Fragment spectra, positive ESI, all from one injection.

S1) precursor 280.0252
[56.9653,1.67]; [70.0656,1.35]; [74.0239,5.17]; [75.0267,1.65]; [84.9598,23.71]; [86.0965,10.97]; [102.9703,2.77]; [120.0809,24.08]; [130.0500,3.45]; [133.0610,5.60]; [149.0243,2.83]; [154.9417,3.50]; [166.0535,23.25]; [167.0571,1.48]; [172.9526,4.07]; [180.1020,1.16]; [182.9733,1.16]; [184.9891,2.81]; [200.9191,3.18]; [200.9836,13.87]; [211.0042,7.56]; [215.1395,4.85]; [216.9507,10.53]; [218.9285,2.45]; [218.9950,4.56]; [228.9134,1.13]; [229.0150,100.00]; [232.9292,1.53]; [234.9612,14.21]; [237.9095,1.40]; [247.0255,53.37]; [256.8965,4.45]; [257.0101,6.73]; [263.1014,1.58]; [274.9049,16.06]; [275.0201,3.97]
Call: Fragments with one fitting formula: 74.0239 C2H4NO2+. Observed at 0.4 min.

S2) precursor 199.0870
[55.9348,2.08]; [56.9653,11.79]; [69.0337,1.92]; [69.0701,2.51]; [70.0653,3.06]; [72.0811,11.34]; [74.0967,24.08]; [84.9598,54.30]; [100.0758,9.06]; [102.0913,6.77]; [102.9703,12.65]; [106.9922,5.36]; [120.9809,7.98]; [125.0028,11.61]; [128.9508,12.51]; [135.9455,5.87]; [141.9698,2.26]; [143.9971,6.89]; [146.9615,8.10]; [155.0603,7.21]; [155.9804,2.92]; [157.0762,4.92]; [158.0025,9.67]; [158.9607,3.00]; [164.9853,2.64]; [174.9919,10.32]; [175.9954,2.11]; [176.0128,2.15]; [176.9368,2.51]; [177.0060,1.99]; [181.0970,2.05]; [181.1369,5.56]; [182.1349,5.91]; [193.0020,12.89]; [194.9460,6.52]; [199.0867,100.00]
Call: Fragments with one fitting formula: 157.0762 C10H9N2+. Observed at 0.4 min.

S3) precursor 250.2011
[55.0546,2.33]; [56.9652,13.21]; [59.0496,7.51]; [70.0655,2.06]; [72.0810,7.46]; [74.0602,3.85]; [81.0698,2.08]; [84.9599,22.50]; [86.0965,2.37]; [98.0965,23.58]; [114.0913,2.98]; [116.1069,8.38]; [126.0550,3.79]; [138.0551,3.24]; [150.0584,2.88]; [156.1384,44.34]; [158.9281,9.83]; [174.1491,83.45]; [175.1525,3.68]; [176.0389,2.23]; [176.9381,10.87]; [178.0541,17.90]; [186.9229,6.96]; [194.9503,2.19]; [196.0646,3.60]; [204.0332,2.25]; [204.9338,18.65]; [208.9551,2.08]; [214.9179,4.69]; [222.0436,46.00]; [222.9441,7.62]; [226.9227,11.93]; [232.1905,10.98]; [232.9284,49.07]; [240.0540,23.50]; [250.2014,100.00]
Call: Ion C12H28NO4+, likely [M+H]+ of C12H27NO4; structure open. Observed at 0.5 min.

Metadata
Source given for the study: environmental samples
Instrument: Q Exactive
Preparation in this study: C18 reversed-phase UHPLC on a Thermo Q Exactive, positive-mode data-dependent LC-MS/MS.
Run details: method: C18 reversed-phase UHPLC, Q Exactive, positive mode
Data set: EMP 500 Metabolomics
